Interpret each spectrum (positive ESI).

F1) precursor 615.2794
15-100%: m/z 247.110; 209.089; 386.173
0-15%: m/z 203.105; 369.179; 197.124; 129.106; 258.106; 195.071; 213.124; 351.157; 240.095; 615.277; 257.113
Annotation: C26H43N6O9S+; most likely C26H42N6O9S as [M+H]+. No structure assigned. Likely class: Polypeptides. This scan alone may not settle the call. Estimated probability 0.87. RT 2.0 min.
Candidates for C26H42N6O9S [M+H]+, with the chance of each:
CSCCC(NC(=O)C1CCCN1C(=O)C(CCC(=O)O)NC(=O)C(CCCCN)NC(=O)C1CCC(=O)N1)C(=O)O (in silico): 0.19
something else: 0.81
Peaks:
m/z 197.124 C5H17N4O4+
m/z 209.089 C5H13N4O5+
m/z 213.124 C10H17N2O3+
m/z 615.277 precursor

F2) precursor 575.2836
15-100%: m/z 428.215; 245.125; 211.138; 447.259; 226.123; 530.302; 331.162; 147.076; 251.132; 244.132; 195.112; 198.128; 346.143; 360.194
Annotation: Tentatively NC(=O)CCC(NC(=O)C1CCCN1C(=O)C1CCCN1C(=O)C(N)Cc1ccccc1)C(=O)NC(CO)C(=O)O or a related isomer (C27H38N6O8, [M+H]+). Likely class: Polypeptides. This scan alone may not settle the call. Estimated probability 0.66. RT 2.2 min.
Candidates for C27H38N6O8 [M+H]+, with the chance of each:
NC(=O)CCC(NC(=O)C1CCCN1C(=O)C1CCCN1C(=O)C(N)Cc1ccccc1)C(=O)NC(CO)C(=O)O: 0.66
something else: 0.34
Peaks:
m/z 147.076 C5H11N2O3+
m/z 195.112 C10H15N2O2+
m/z 198.128 C14H16N+
m/z 211.138 C6H19N4O4+
m/z 226.123 C15H16NO+
m/z 244.132 C15H18NO2+
m/z 245.125 C9H17N4O4+
m/z 251.132 C8H19N4O5+
m/z 346.143 C17H20N3O5+

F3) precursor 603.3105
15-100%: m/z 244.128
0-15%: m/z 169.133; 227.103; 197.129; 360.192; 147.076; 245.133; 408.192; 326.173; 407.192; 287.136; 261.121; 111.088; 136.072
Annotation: Best ion formula, uncertain: C29H43N6O8+. This scan alone may not settle the call. Estimated probability 0.71. RT 2.0 min.
Candidates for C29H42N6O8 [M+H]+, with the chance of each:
CC(C)C(N)C(=O)N1CCCC1C(=O)NC(Cc1ccc(O)cc1)C(=O)N1CCCC1C(=O)NC(CCC(N)=O)C(=O)O: 0.24
CC(C)C(NC(=O)C1CCCN1)C(=O)NC(Cc1ccc(O)cc1)C(=O)NC(CCC(N)=O)C(=O)N1CCCC1C(=O)O (in silico): 0.04
something else: 0.72
Peaks:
m/z 147.076 C5H11N2O3+
m/z 169.133 C9H17N2O+
m/z 197.129 C10H17N2O2+
m/z 244.128 C10H18N3O4+

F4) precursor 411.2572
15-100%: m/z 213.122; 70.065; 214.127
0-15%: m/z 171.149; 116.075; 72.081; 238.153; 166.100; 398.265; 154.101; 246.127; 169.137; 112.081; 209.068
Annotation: Best ion formula, uncertain: C20H35N4O5+. This scan alone may not settle the call. Estimated probability 0.68. RT 2.0 min.
Candidates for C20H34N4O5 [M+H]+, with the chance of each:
CC(C)C(N)C(=O)NC(C(=O)N1CCCC1C(=O)N1CCCC1C(=O)O)C(C)C: 0.43
something else: 0.57
Peaks:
m/z 70.065 C4H8N+
m/z 72.081 C4H10N+
m/z 171.149 C9H19N2O+
m/z 209.068 C8H9N4O3+

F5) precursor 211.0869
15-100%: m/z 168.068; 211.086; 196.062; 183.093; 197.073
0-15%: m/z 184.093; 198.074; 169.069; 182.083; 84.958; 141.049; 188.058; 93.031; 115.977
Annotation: [M+H]+ of C13H10N2O, probably Pyocyanin, C[n+]1c2ccccc2nc2c([O-])cccc21. Likely class: Diazanaphthalenes. Estimated probability 0.87. RT 1.7 min.
Candidates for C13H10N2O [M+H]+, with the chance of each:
Pyocyanin, C[n+]1c2ccccc2nc2c([O-])cccc21: 0.87
something else: 0.13
Peaks:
m/z 183.093 C12H11N2+ loss of CO
m/z 197.073 C12H9N2O+ loss of CH2
m/z 211.086 precursor

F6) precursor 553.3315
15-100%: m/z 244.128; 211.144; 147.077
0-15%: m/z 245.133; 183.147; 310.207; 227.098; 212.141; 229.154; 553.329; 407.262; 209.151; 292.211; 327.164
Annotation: C26H45N6O7+; most likely C26H44N6O7 as [M+H]+. No structure assigned. This scan alone may not settle the call. Estimated probability 0.85. RT 2.1 min.
Candidates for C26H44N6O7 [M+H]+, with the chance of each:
CC(C)CC(N)C(=O)N1CCCC1C(=O)NC(C(=O)N1CCCC1C(=O)NC(CCC(N)=O)C(=O)O)C(C)C: 0.39
CCC(C)C(N)C(=O)N1CCCC1C(=O)NC(C(=O)N1CCCC1C(=O)NC(CCC(N)=O)C(=O)O)C(C)C (in silico): 0.05
something else: 0.56
Peaks:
m/z 147.077 C5H11N2O3+
m/z 211.144 C11H19N2O2+
m/z 212.141 C10H18N3O2+
m/z 227.098 C5H15N4O6+
m/z 229.154 C11H21N2O3+
m/z 244.128 C10H18N3O4+
m/z 310.207 C11H28N5O5+
m/z 553.329 precursor

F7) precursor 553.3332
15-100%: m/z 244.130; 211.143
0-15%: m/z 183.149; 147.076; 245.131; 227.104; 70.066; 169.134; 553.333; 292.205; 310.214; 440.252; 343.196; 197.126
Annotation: Tentatively CC(C)CC(N)C(=O)N1CCCC1C(=O)NC(C(=O)N1CCCC1C(=O)NC(CCC(N)=O)C(=O)O)C(C)C or a related isomer (C26H44N6O7, [M+H]+). Estimated probability 0.54. RT 2.2 min.
Candidates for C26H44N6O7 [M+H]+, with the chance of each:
CC(C)CC(N)C(=O)N1CCCC1C(=O)NC(C(=O)N1CCCC1C(=O)NC(CCC(N)=O)C(=O)O)C(C)C: 0.54
CCC(C)C(N)C(=O)N1CCCC1C(=O)NC(C(=O)N1CCCC1C(=O)NC(CCC(N)=O)C(=O)O)C(C)C (in silico): 0.07
something else: 0.39
Peaks:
m/z 147.076 C5H11N2O3+
m/z 183.149 C10H19N2O+
m/z 211.143 C11H19N2O2+
m/z 244.130 C10H18N3O4+
m/z 553.333 precursor

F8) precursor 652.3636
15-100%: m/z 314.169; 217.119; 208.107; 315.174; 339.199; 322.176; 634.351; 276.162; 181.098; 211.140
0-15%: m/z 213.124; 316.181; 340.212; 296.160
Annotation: Best ion formula, uncertain: C30H50N7O9+. This scan alone may not settle the call. Estimated probability 0.61. RT 2.1 min.
Peaks:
m/z 181.098 C9H13N2O2+
m/z 211.140 C6H19N4O4+
m/z 213.124 C10H17N2O3+
m/z 634.351 C30H48N7O8+ loss of H2O

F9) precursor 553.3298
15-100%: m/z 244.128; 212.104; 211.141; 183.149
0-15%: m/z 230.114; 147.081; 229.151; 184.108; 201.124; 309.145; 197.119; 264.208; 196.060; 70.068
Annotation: Tentatively CC(C)CC(N)C(=O)N1CCCC1C(=O)NC(C(=O)N1CCCC1C(=O)NC(CCC(N)=O)C(=O)O)C(C)C or a related isomer (C26H44N6O7, [M+H]+). Estimated probability 0.51. RT 2.1 min.
Candidates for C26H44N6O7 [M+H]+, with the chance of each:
CC(C)CC(N)C(=O)N1CCCC1C(=O)NC(C(=O)N1CCCC1C(=O)NC(CCC(N)=O)C(=O)O)C(C)C: 0.43
CCC(C)C(N)C(=O)N1CCCC1C(=O)NC(C(=O)N1CCCC1C(=O)NC(CCC(N)=O)C(=O)O)C(C)C (in silico): 0.07
something else: 0.50
Peaks:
m/z 147.081 C10H11O+
m/z 183.149 C10H19N2O+
m/z 184.108 C8H14N3O2+
m/z 201.124 C9H17N2O3+
m/z 211.141 C6H19N4O4+
m/z 212.104 C9H14N3O3+
m/z 230.114 C9H16N3O4+
m/z 244.128 C10H18N3O4+
m/z 264.208 C15H26N3O+
m/z 309.145 C15H21N2O5+

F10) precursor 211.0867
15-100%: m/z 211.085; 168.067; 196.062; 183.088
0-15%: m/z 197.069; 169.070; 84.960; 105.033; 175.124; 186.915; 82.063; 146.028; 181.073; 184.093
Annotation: [M+H]+ of C13H10N2O, probably Pyocyanin, C[n+]1c2ccccc2nc2c([O-])cccc21. Likely class: Diazanaphthalenes. Estimated probability 0.88. RT 1.7 min.
Candidates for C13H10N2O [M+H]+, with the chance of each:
Pyocyanin, C[n+]1c2ccccc2nc2c([O-])cccc21: 0.88
something else: 0.12
Peaks:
m/z 105.033 C7H5O+ loss of C6H6N2
m/z 211.085 precursor

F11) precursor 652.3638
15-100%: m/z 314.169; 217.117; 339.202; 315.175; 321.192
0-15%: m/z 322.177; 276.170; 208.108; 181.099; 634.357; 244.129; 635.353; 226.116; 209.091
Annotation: C30H50N7O9+; most likely C30H49N7O9 as [M+H]+. No structure assigned. Likely class: Polypeptides. Estimated probability 0.88. RT 2.1 min.
Candidates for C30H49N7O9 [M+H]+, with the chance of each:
CC(C)CC(NC(=O)C1CCCN1C(=O)C(N)CCC(N)=O)C(=O)N1CCCC1C(=O)N1CCCC1C(=O)NC(C(=O)O)C(C)O (in silico): 0.13
something else: 0.87
Peaks:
m/z 208.108 C10H14N3O2+
m/z 634.357 C30H48N7O8+ loss of H2O

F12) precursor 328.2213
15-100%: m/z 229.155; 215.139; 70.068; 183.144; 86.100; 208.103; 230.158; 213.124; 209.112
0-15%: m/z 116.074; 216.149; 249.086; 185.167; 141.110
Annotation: C16H30N3O4+; most likely C16H29N3O4 as [M+H]+. No structure assigned. Estimated probability 0.74. RT 2.1 min.
Candidates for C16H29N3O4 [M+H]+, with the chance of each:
Ile-Pro-Val, CCC(C)C(N)C(=O)N1CCCC1C(=O)NC(C(=O)O)C(C)C: 0.22
CCC(C)C(NC(=O)C1CCCN1C(=O)C(N)C(C)C)C(=O)O: 0.12
Diprotin B, CC(C)CC(NC(=O)C1CCCN1C(=O)C(N)C(C)C)C(=O)O: 0.07
Leu-Pro-Val, CC(C)CC(N)C(=O)N1CCCC1C(=O)NC(C(=O)O)C(C)C: 0.06
something else: 0.53
Peaks:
m/z 213.124 C10H17N2O3+ loss of C6H13NO
m/z 215.139 C10H19N2O3+ loss of C6H11NO
m/z 216.149 C13H18N3+ loss of C3H12O4
m/z 229.155 C11H21N2O3+ loss of C5H9NO

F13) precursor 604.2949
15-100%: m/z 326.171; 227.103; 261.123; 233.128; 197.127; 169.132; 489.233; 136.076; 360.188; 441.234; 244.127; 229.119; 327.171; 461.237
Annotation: Likely beta-casochemotide-1, CC(C)C(NC(=O)C1CCCN1C(=O)C(N)Cc1ccc(O)cc1)C(=O)NC(CCC(=O)O)C(=O)N1CCCC1C(=O)O or a close isomer (C29H41N5O9, [M+H]+). Likely class: Polypeptides. Estimated probability 0.71. RT 2.2 min.
Candidates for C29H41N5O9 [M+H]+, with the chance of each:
beta-casochemotide-1, CC(C)C(NC(=O)C1CCCN1C(=O)C(N)Cc1ccc(O)cc1)C(=O)NC(CCC(=O)O)C(=O)N1CCCC1C(=O)O: 0.71
something else: 0.29
Peaks:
m/z 136.076 C8H10NO+
m/z 227.103 C10H15N2O4+
m/z 229.119 C10H17N2O4+
m/z 233.128 C13H17N2O2+
m/z 261.123 C14H17N2O3+
m/z 461.237 C23H33N4O6+ loss of C6H9NO3
m/z 489.233 C24H33N4O7+ loss of C5H9NO2

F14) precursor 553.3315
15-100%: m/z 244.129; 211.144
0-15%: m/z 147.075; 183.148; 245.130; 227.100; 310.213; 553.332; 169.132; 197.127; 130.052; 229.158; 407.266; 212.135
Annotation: Tentatively CC(C)CC(N)C(=O)N1CCCC1C(=O)NC(C(=O)N1CCCC1C(=O)NC(CCC(N)=O)C(=O)O)C(C)C or a related isomer (C26H44N6O7, [M+H]+). Estimated probability 0.54. RT 2.2 min.
Candidates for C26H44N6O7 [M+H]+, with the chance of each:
CC(C)CC(N)C(=O)N1CCCC1C(=O)NC(C(=O)N1CCCC1C(=O)NC(CCC(N)=O)C(=O)O)C(C)C: 0.54
CCC(C)C(N)C(=O)N1CCCC1C(=O)NC(C(=O)N1CCCC1C(=O)NC(CCC(N)=O)C(=O)O)C(C)C (in silico): 0.07
something else: 0.39
Peaks:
m/z 147.075 C5H11N2O3+
m/z 183.148 C10H19N2O+
m/z 211.144 C11H19N2O2+
m/z 244.129 C10H18N3O4+
m/z 553.332 precursor

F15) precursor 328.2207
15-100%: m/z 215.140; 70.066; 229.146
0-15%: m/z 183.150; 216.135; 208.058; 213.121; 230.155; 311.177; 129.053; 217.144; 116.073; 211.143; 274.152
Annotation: Best ion formula, uncertain: C16H30N3O4+. Estimated probability 0.58. RT 2.2 min.
Candidates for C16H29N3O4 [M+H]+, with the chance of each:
Ile-Pro-Val, CCC(C)C(N)C(=O)N1CCCC1C(=O)NC(C(=O)O)C(C)C: 0.39
Leu-Pro-Val, CC(C)CC(N)C(=O)N1CCCC1C(=O)NC(C(=O)O)C(C)C: 0.04
something else: 0.57
Peaks:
m/z 70.066 C4H8N+
m/z 183.150 C10H19N2O+ loss of C6H11NO3
m/z 211.143 C11H19N2O2+ loss of C5H11NO2
m/z 213.121 C10H17N2O3+ loss of C6H13NO
m/z 215.140 C10H19N2O3+ loss of C6H11NO
m/z 216.135 C9H18N3O3+ loss of C7H12O
m/z 230.155 C15H20NO+ loss of CH10N2O3

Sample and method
Source: Pseudomonas aeruginosa
Instrument: microTOF LC
Sample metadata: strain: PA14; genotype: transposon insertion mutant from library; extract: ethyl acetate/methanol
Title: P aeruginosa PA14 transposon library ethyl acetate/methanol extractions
